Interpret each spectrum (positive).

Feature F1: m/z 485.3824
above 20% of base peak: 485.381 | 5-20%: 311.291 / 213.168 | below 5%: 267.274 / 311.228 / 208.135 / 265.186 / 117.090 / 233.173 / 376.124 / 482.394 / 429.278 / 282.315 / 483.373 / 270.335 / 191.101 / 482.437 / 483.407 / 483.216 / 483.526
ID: Tentative composition C28H53O6+. A better scan would help confirm this. It comes off at 7.9 min.

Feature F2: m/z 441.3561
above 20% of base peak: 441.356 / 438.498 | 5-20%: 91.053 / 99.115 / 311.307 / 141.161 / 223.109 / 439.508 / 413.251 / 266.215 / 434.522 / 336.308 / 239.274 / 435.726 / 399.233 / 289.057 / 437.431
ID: Tentative composition C26H49O5+. A better scan would help confirm this. It comes off at 7.9 min.

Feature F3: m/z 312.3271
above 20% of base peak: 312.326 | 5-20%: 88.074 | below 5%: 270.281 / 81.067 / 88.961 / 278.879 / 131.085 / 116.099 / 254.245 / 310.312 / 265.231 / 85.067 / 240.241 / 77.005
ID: Composition C20H42NO+; not identified further. A better scan would help confirm this. It comes off at 8.0 min.

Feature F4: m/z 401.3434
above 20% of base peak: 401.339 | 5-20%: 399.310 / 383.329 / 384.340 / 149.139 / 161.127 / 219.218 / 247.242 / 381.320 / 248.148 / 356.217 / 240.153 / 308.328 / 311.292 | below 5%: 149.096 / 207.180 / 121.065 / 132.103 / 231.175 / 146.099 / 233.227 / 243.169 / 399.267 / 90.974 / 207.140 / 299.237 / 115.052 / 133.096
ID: Tentative composition C27H45O2+. A better scan would help confirm this. It comes off at 8.0 min.

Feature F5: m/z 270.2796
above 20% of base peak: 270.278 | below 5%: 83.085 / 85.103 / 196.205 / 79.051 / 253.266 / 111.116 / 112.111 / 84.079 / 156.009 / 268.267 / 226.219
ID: Likely formula C17H35NO ([M+H]+, ion C17H36NO+). It comes off at 8.1 min.

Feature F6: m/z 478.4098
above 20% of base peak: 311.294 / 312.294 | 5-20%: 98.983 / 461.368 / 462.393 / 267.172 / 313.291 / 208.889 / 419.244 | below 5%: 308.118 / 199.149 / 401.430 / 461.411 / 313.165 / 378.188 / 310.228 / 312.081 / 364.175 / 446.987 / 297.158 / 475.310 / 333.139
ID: Composition C26H56NO6+; not identified further. Some main peaks are unassigned, so the spectrum may be mixed. It comes off at 8.1 min.

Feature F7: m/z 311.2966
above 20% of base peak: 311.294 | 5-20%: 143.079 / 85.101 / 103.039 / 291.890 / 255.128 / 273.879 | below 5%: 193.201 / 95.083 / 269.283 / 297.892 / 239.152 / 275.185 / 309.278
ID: Tentative composition C20H39O2+. A better scan would help confirm this. It comes off at 8.1 min.

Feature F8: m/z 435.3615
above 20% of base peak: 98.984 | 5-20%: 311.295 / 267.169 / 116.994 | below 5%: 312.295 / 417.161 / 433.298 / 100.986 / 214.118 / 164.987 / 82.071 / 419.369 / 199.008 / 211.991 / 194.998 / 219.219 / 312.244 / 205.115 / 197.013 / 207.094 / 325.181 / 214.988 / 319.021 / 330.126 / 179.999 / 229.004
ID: [M+H]+ of C24H51O4P; a weak lead is Tris(2-ethylhexyl)phosphate, CCCCC(CC)COP(=O)(OCC(CC)CCCC)OCC(CC)CCCC or something close to it. Class: Organic phosphoric acids and derivatives. A better scan would help confirm this. It comes off at 8.1 min.
Peak formulas, by exact mass: 98.984 H4O4P+
Structure candidates for C24H51O4P [M+H]+, most likely first: Tris(2-ethylhexyl)phosphate, CCCCC(CC)COP(=O)(OCC(CC)CCCC)OCC(CC)CCCC 35%; didodecyl hydrogen phosphate, CCCCCCCCCCCCOP(=O)(O)OCCCCCCCCCCCC 4%; trioctyl phosphate, CCCCCCCCOP(=O)(OCCCCCCCC)OCCCCCCCC 4%; other 57%

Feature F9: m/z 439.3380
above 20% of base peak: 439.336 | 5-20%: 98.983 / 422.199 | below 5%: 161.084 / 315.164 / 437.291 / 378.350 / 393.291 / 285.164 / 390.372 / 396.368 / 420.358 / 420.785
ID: Tentative composition C24H48NaO5+. This ion alone may not settle the call. It comes off at 8.2 min.

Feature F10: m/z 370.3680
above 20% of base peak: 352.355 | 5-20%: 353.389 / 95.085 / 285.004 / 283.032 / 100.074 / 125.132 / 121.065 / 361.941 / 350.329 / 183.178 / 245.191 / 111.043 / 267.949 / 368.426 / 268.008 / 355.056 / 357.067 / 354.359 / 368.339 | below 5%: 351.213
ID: Tentative composition C23H48NO2+. It comes off at 8.2 min.
Peak formulas, by exact mass: 95.085 C7H11+; 125.132 C9H17+; 352.355 C23H46NO+ loss of H2O

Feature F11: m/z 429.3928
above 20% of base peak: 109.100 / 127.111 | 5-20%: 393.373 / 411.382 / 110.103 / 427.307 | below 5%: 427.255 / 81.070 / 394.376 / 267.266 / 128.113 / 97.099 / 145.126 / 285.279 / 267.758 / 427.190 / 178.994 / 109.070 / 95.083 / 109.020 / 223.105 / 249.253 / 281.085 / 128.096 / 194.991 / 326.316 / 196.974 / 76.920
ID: Tentative composition C26H53O4+. A better scan would help confirm this. It comes off at 8.3 min.

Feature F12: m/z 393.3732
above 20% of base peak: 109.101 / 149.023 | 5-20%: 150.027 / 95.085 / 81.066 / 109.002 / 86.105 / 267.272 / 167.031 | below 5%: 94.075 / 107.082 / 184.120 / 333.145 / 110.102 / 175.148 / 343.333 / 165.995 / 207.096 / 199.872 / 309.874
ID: Tentative composition C26H49O2+. A better scan would help confirm this. It comes off at 8.3 min.
Peak formulas, by exact mass: 95.085 C7H11+; 109.101 C8H13+

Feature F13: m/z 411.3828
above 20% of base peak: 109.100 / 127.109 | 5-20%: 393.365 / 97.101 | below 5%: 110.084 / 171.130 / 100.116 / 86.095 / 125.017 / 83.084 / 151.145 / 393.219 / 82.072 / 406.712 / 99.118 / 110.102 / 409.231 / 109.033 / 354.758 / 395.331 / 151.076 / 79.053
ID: Composition C26H51O3+; not identified further. A better scan would help confirm this. It comes off at 8.3 min.

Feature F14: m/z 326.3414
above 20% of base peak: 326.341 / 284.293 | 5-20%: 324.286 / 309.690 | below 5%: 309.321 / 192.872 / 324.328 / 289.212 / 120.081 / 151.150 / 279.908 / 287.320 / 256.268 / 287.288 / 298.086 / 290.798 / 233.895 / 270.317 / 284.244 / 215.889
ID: Tentative composition C21H44NO+. It comes off at 8.4 min.

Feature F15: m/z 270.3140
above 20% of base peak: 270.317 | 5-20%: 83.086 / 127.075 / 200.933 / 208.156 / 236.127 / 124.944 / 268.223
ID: Composition C18H40N+; not identified further. A better scan would help confirm this. It comes off at 8.4 min.

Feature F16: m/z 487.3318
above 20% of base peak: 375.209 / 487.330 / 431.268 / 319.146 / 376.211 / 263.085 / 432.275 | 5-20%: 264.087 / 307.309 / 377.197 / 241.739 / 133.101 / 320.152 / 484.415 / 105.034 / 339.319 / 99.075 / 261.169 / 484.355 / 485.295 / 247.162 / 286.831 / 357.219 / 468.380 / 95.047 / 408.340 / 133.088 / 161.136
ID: Composition C30H48O3P+; not identified further. A better scan would help confirm this. It comes off at 8.5 min.
Peak formulas, by exact mass: 133.101 C10H13+; 319.146 C18H24O3P+; 375.209 C22H32O3P+; 431.268 C26H40O3P+ loss of C4H8; 487.330 precursor
Structure candidates for C30H47O3P [M+H]+, most likely first: bis(2,4-ditert-butylphenyl) ethyl phosphite, CCOP(Oc1ccc(C(C)(C)C)cc1C(C)(C)C)Oc1ccc(C(C)(C)C)cc1C(C)(C)C 11%; other 89%

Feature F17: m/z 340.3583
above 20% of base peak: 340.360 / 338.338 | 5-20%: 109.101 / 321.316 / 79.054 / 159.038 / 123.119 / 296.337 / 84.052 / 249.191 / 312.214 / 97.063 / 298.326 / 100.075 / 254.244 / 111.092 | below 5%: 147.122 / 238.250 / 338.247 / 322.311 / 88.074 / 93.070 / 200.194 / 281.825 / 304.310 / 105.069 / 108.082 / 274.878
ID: Fragments with one fitting formula: 111.092 C6H11N2+, 109.101 C8H13+, 105.069 C8H9+, 93.070 C7H9+, 79.054 C6H7+. It comes off at 8.5 min.

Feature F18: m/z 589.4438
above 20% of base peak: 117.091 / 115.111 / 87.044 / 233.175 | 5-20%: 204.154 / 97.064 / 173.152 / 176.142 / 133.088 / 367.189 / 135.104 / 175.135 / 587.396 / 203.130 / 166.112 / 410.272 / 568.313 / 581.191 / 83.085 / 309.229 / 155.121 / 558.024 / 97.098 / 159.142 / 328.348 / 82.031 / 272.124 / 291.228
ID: Tentative composition C36H61O6+. A better scan would help confirm this. It comes off at 8.6 min.
Peak formulas, by exact mass: 83.085 C6H11+; 87.044 C4H7O2+; 97.064 C6H9O+; 115.111 C7H15O+; 117.091 C6H13O2+; 233.175 C12H25O4+

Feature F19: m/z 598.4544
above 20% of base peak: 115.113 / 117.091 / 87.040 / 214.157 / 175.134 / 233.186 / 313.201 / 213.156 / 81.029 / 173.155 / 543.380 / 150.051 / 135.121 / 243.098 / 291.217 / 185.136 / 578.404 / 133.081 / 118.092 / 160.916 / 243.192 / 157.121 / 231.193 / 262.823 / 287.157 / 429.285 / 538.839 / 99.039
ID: Tentative composition C30H64NO10+. A better scan would help confirm this. Some main peaks are unassigned, so the spectrum may be mixed. It comes off at 8.6 min.

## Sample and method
Organism: Homo sapiens
Instrument: maXis
Study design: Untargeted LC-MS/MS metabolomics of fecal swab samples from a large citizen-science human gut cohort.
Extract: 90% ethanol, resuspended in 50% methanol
Material: feces
Clinical group: unhealthy (not otherwise specified)
Data set: AmericanGut3K dataset
